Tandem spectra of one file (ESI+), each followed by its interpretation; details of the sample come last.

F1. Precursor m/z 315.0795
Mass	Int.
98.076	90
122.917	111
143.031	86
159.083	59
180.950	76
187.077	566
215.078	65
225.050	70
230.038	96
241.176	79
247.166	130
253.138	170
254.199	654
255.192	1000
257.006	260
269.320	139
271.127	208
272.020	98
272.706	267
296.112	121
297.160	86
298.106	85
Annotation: The ion is C10H16N2NaO8+. This ion alone may not settle the call. Observed at 2.1 min.

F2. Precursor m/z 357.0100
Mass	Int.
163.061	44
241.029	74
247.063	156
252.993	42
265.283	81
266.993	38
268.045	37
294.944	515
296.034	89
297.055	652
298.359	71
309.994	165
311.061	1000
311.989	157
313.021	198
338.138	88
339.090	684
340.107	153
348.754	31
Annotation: Mass differences fit CO2 to 313.021, CH3NO to 311.989. Observed at 2.2 min.

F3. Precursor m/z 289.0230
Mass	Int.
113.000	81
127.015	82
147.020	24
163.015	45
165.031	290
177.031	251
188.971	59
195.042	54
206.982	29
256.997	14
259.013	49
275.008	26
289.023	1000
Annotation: Mass differences fit CH2O to 259.013. [M+H]+ of C7H14O8P2, probably COP1(=O)OCC2(CO1)COP(=O)(OC)OC2. Confidence 0.78. Observed at 2.4 min.
Structure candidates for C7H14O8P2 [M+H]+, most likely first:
  COP1(=O)OCC2(CO1)COP(=O)(OC)OC2: 0.78
  something else: 0.22

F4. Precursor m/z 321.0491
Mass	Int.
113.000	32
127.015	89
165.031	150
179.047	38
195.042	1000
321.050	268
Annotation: Tentative formulas, best first: C8H19O9P2+ 0.73; C14H15ClNaO5+ 0.15. The first would be C8H18O9P2 as [M+H]+. If C8H19O9P2+: main product ions: 195.042 C6H12O5P+, 165.031 C5H10O4P+. Observed at 2.5 min.

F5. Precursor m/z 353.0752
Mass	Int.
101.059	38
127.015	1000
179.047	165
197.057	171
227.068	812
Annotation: Likely formula C9H22O10P2 ([M+H]+, ion C9H23O10P2+). Confidence 0.83. Observed at 2.5 min.
Structure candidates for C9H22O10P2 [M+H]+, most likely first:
  COP(=O)(OC)OCC(CO)(CO)COP(=O)(OC)OC (in silico): 0.18
  something else: 0.82

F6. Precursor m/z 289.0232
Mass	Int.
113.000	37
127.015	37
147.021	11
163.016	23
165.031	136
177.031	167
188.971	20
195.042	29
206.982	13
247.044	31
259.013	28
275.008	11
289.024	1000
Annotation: Mass differences fit CH2O to 259.013. [M+H]+ of C7H14O8P2, probably COP1(=O)OCC2(CO1)COP(=O)(OC)OC2. Confidence 0.78. Observed at 2.5 min.
Structure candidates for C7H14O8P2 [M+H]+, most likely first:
  COP1(=O)OCC2(CO1)COP(=O)(OC)OC2: 0.78
  something else: 0.22

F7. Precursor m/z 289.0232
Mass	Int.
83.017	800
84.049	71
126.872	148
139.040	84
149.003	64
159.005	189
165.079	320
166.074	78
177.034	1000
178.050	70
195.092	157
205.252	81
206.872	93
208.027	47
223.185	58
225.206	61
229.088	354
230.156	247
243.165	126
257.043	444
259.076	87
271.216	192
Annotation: The ion is C7H15O8P2+. This scan alone may not settle the call. Much of the strong signal is not assigned to this ion. Observed at 2.5 min.

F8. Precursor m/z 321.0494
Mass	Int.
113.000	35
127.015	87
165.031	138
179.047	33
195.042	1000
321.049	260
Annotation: Tentative formulas, best first: C8H19O9P2+ 0.62. The first would be C8H18O9P2 as [M+H]+. Observed at 2.7 min.

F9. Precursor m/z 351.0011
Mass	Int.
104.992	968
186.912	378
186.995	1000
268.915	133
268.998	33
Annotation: Likely salt cluster ion: C8H12O8Na5+. Confidence 0.97. Observed at 2.7 min.

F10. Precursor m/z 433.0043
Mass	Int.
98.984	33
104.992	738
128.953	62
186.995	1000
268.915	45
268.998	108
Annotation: Likely salt cluster ion: C10H15O10Na6+. Confidence 0.87. Observed at 2.8 min.

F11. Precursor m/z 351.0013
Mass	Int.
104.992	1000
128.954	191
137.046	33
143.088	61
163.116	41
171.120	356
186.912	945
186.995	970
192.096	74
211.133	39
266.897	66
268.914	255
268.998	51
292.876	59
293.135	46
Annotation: Likely salt cluster ion: C8H12O8Na5+. This scan alone may not settle the call. Confidence 0.95. Observed at 2.8 min.

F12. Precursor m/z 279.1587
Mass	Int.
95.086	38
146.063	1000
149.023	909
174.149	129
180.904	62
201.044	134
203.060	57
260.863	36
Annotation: The ion is C16H23O4+. This scan alone may not settle the call. Observed at 2.9 min.

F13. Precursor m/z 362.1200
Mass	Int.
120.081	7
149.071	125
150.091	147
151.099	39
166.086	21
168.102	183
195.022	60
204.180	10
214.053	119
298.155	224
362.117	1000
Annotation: Fragments with one fitting formula: 168.102 C9H14NO2+, 166.086 C9H12NO2+, 150.091 C9H12NO+. Observed at 3.0 min.

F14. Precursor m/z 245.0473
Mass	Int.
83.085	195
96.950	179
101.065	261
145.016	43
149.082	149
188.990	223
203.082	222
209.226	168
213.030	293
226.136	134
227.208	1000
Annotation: Fragments with one fitting formula: 83.085 C6H11+. Observed at 3.1 min.

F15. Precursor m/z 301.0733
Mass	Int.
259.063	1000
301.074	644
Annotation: Mass differences fit C2H2O to 259.063. [M+H]+ of C16H13ClN2O2, probably Clobazam, CN1C(=O)CC(=O)N(c2ccccc2)c2cc(Cl)ccc21. This scan alone may not settle the call. Confidence 0.76. Observed at 3.1 min.
Structure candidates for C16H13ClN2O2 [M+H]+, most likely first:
  Clobazam, CN1C(=O)CC(=O)N(c2ccccc2)c2cc(Cl)ccc21: 0.76
  something else: 0.24

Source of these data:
Species: Homo sapiens
MS platform: LTQ Velos ETD
Preparation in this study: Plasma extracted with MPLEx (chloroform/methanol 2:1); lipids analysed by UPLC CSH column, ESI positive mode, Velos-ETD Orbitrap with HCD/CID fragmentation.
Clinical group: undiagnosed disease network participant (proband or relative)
Method: LC-MS/MS lipidomics, positive mode
Material: blood plasma
Data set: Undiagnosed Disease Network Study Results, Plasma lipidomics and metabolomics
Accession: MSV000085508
